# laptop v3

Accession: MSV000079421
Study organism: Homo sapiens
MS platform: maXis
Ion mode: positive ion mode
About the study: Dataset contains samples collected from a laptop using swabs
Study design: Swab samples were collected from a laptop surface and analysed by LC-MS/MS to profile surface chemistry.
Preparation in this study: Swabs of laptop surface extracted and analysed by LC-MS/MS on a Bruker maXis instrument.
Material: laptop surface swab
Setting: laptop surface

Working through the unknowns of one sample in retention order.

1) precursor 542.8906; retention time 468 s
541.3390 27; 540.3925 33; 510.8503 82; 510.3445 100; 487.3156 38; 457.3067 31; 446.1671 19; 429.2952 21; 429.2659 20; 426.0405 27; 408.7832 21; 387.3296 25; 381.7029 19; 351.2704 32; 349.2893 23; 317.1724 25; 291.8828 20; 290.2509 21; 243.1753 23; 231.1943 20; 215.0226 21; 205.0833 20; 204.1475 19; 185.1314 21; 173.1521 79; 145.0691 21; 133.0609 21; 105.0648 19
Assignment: By mass alone: 105.0648 C3H9N2O2+. No confident formula. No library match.

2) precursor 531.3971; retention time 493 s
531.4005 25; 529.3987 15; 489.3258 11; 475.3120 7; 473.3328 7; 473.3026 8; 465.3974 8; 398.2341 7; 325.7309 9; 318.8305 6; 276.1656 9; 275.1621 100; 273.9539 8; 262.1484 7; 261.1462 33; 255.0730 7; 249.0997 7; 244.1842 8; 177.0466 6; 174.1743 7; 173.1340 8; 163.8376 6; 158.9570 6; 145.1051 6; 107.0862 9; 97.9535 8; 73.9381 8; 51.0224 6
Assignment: By mass alone: 107.0862 C8H11+, 51.0224 C4H3+. No confident formula. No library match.

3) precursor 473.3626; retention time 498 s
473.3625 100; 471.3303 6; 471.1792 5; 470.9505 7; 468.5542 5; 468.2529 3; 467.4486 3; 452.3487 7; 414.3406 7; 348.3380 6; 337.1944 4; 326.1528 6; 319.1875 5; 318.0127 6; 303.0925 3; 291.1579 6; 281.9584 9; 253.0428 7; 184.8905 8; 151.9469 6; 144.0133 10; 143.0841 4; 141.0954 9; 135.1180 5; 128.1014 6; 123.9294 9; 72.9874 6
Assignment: Tentative composition C30H49O4+.

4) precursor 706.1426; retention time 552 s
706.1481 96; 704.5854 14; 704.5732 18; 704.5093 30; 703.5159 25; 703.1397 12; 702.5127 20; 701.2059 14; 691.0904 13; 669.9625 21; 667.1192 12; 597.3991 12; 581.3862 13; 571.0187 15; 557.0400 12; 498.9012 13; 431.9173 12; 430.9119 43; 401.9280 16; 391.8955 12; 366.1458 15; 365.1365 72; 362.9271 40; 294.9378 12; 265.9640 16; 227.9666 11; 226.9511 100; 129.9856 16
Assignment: Formula candidates: C27H31F2N3O15P+ (score 1.00, explains 53%). The first would be C27H30F2N3O15P as [M+H]+. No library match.

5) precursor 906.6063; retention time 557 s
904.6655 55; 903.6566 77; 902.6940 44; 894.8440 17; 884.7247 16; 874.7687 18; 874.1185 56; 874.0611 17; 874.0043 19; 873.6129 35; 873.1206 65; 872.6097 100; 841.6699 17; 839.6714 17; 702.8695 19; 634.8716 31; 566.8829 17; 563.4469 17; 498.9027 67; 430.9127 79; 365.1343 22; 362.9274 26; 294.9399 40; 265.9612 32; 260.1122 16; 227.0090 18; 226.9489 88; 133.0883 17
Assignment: Tentative composition C47H89NO13P+. Much of the strong signal is not assigned to this ion.
